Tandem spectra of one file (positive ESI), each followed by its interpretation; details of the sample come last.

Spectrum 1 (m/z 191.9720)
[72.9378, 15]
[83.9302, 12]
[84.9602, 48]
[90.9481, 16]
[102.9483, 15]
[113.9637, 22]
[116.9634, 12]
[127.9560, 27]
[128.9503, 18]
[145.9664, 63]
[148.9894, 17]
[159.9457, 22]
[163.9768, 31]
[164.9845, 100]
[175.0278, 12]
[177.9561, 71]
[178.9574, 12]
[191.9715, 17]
Reads as inorganic or metal-containing ion. tR 1050 s.

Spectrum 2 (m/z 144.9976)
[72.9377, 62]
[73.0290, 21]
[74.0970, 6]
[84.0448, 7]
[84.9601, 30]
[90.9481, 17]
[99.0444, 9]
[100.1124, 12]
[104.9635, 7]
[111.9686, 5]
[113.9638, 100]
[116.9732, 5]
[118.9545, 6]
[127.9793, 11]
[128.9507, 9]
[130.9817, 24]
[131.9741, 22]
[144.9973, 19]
Reads as inorganic or metal-containing ion. tR 1050 s.

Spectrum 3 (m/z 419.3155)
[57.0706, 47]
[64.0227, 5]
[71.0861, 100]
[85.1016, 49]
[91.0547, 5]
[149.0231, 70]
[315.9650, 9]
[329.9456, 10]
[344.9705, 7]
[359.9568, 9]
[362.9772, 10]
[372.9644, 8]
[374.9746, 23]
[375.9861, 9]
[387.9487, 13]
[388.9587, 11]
Tentatively Diisononyl phthalate, CC(C)CCCCCCOC(=O)c1ccccc1C(=O)OCCCCCCC(C)C or a related isomer (C26H42O4, [M+H]+). Likely class: Benzene and substituted derivatives. A better scan would help confirm this. tR 1050 s.
Peak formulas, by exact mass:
- 149.0231 C8H5O3+
- 91.0547 C7H7+
- 85.1016 C6H13+
- 71.0861 C5H11+
- 57.0706 C4H9+
Possible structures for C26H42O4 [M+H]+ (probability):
- 0.53 Diisononyl phthalate, CC(C)CCCCCCOC(=O)c1ccccc1C(=O)OCCCCCCC(C)C
- 0.05 Bis(3,5,5-trimethylhexyl) phthalate, CC(CCOC(=O)c1ccccc1C(=O)OCCC(C)CC(C)(C)C)CC(C)(C)C
- 0.03 bis(2,4-dimethylheptyl) benzene-1,2-dicarboxylate, CCCC(C)CC(C)COC(=O)c1ccccc1C(=O)OCC(C)CC(C)CCC
- 0.39 not listed

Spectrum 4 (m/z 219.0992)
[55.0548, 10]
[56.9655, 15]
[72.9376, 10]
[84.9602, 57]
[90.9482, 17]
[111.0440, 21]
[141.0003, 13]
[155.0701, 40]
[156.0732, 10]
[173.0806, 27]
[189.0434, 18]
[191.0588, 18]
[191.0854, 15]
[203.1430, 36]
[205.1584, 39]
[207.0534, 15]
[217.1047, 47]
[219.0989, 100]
Likely formula C11H16O3 ([M+Na]+, ion C11H16NaO3+). tR 1051 s.

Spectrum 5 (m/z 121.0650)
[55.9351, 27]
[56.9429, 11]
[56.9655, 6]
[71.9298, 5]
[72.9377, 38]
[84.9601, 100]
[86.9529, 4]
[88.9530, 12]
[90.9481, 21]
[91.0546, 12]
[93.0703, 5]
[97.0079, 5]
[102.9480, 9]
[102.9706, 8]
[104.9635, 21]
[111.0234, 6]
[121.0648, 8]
Ion formula probably C8H9O+. The call may need more than this one scan. Some main peaks are unassigned, so the spectrum may be mixed. tR 1052 s.

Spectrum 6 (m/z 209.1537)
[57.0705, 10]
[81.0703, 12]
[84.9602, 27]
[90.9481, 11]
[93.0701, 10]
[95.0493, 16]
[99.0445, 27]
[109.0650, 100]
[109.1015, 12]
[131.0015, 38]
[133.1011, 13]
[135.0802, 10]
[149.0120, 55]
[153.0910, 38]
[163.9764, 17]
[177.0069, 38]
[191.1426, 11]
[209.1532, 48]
Likely formula C13H20O2 ([M+H]+, ion C13H21O2+). tR 1052 s.
Peak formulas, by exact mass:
- 209.1532 C13H21O2+ precursor
- 191.1426 C13H19O+
- 153.0910 C9H13O2+
- 135.0802 C9H11O+
- 133.1011 C10H13+
- 109.1015 C8H13+
- 109.0650 C7H9O+
- 99.0445 C5H7O2+
- 95.0493 C6H7O+
- 93.0701 C7H9+
- 81.0703 C6H9+
- 57.0705 C4H9+

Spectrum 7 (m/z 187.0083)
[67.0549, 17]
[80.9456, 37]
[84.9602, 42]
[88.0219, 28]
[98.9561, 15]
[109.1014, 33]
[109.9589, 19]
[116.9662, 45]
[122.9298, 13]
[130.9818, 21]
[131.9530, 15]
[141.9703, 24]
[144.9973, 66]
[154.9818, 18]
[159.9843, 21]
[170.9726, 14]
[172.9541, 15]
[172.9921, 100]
Reads as inorganic or metal-containing ion. tR 1052 s.

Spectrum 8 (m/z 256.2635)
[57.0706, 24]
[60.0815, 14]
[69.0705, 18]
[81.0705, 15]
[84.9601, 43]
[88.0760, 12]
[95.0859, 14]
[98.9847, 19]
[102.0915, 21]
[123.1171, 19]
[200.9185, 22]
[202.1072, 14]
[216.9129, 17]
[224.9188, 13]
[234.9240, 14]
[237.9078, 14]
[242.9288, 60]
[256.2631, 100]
Ion formula probably C16H34NO+. tR 1053 s.

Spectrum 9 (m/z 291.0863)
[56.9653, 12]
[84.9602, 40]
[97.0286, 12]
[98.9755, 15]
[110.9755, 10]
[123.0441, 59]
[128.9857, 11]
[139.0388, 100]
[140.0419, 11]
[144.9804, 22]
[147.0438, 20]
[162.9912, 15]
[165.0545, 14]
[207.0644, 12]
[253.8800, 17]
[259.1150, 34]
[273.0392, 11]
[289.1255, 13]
Tentatively epicatechin, Oc1cc(O)c2c(c1)OC(c1ccc(O)c(O)c1)C(O)C2 or a related isomer (C15H14O6, [M+H]+). tR 1053 s.

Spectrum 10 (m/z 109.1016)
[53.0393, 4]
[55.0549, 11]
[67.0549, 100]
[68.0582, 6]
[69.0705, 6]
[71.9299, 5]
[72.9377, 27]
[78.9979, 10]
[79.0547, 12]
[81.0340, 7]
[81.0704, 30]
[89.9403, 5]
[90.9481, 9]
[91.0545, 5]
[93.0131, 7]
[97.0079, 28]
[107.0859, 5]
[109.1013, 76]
Ion formula probably C8H13+. tR 1054 s.
Peak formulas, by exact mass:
- 109.1013 C8H13+ precursor
- 81.0704 C6H9+
- 79.0547 C6H7+
- 69.0705 C5H9+
- 67.0549 C5H7+
- 55.0549 C4H7+
- 53.0393 C4H5+

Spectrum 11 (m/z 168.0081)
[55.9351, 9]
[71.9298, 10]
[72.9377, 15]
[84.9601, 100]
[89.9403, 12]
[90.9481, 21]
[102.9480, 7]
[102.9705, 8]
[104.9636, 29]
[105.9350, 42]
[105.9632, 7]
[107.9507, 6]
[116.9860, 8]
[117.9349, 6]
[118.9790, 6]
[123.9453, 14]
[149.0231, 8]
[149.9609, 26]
Reads as inorganic or metal-containing ion. tR 1055 s.

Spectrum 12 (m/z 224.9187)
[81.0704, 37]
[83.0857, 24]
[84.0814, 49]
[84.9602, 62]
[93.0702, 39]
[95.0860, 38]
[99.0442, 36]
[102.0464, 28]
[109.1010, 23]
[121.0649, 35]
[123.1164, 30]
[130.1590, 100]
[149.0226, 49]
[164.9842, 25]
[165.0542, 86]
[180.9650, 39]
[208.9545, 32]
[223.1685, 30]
No confident formula. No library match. tR 1055 s.

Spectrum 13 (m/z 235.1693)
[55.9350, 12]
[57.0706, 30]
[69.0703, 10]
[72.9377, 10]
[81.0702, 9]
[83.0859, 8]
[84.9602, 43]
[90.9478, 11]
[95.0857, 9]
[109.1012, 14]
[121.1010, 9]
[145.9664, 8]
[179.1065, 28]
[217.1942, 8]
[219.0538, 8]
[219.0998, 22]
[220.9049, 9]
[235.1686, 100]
Ion formula C15H23O2+; adduct and structure open. tR 1056 s.

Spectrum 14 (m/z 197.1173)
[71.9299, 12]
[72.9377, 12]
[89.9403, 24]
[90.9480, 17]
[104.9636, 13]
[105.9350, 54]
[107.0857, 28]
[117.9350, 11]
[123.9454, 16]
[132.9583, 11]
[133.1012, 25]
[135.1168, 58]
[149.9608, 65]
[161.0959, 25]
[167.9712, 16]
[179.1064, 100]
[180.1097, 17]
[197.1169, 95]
[M+H]+ of C11H16O3; best candidate, uncertain: Loliolide, CC1(C)CC(O)CC2(C)OC(=O)C=C12. tR 1056 s.

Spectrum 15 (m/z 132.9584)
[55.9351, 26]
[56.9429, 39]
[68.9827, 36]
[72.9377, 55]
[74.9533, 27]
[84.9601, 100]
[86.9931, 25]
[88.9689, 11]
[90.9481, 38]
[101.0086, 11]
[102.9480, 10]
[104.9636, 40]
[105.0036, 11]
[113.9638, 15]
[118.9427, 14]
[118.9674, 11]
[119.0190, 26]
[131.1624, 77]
Reads as inorganic or metal-containing ion. tR 1056 s.

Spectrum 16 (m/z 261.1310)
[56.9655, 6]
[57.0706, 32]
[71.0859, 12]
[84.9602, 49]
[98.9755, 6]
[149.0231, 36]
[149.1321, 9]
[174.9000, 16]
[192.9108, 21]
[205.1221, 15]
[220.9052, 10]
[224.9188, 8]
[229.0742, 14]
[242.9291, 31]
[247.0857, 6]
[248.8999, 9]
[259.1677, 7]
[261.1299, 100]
By mass alone: 71.0859 C5H11+. No confident formula. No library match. tR 1057 s.

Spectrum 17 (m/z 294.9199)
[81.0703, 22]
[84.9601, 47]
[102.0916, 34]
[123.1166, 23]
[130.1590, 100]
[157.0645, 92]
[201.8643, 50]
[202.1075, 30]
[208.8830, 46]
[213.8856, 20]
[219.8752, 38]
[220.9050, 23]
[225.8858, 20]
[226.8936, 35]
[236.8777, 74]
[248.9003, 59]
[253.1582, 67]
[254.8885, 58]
Reads as inorganic or metal-containing ion. tR 1058 s.

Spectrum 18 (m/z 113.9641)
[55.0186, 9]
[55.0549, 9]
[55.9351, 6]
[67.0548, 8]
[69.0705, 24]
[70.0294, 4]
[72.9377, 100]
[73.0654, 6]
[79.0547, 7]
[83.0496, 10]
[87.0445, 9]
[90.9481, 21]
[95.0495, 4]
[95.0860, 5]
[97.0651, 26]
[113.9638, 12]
Probably not a sample metabolite as such: iron adduct ion, FeC2H4NO+. tR 1061 s.

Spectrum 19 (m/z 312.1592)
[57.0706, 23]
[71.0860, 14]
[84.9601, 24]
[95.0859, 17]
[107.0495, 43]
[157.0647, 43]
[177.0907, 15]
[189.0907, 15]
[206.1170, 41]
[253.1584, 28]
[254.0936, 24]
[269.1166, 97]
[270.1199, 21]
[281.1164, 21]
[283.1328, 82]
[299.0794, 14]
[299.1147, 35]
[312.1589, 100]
Likely formula C19H21NO3 ([M+H]+, ion C19H22NO3+). tR 1061 s.
Peak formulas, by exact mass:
- 312.1589 C19H22NO3+ precursor
- 283.1328 C18H19O3+
- 269.1166 C17H17O3+
- 254.0936 C16H14O3+•
- 253.1584 C18H21O+
- 206.1170 C12H16NO2+
- 189.0907 C12H13O2+
- 177.0907 C11H13O2+
- 157.0647 C11H9O+
- 107.0495 C7H7O+
- 95.0859 C7H11+
- 71.0860 C5H11+
- 57.0706 C4H9+
Possible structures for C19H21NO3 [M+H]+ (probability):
- 0.12 Pronuciferine, COc1cc2c3c(c1OC)C1(C=CC(=O)C=C1)CC3N(C)CC2
- 0.88 not listed

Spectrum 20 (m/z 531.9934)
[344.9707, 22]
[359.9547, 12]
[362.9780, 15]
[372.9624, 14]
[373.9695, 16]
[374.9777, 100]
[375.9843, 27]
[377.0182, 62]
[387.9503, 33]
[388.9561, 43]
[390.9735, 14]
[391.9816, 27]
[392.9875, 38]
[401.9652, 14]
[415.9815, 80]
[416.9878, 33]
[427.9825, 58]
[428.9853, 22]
Reads as inorganic or metal-containing ion. tR 1064 s.

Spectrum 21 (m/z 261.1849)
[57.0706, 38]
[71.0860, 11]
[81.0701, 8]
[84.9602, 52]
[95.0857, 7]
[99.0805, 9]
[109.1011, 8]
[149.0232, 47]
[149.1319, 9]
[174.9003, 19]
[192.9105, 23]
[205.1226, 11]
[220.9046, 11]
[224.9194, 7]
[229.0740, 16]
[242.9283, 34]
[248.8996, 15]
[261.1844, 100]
Ion formula probably C17H25O2+. The call may need more than this one scan. tR 1066 s.

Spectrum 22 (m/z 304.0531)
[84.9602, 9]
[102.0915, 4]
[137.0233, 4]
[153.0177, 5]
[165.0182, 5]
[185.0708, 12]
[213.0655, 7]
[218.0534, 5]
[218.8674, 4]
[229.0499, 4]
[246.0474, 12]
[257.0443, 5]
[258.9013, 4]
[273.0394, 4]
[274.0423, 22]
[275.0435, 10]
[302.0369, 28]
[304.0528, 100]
Precursor loses CH2O to 274.0423, C3H2O3 to 218.0534. By mass alone: 102.0915 C5H12NO+. No confident formula. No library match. tR 1067 s.

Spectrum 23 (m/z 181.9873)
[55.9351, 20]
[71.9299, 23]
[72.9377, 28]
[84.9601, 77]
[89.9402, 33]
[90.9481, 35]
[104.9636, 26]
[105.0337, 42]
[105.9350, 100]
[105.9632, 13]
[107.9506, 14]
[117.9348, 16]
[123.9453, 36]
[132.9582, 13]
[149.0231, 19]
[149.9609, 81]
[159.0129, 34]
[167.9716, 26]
Reads as inorganic or metal-containing ion. tR 1069 s.

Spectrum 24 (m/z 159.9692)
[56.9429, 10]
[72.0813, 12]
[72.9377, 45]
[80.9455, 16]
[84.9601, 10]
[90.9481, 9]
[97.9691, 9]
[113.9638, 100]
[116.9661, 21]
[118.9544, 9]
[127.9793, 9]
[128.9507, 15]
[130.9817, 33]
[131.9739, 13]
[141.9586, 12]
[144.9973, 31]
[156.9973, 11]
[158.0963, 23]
Reads as inorganic or metal-containing ion. tR 1069 s.

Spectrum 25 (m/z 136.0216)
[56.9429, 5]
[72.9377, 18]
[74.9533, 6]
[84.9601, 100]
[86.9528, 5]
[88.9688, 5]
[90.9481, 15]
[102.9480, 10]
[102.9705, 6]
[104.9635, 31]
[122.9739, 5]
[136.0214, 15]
Reads as inorganic or metal-containing ion. tR 1069 s.

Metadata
Organism: Nelumbo nucifera
Instrument: Q Exactive
Study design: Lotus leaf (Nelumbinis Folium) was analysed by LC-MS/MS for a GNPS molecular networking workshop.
Material: leaf
Method: Q Exactive
Data set: Workshop molecular network
MassIVE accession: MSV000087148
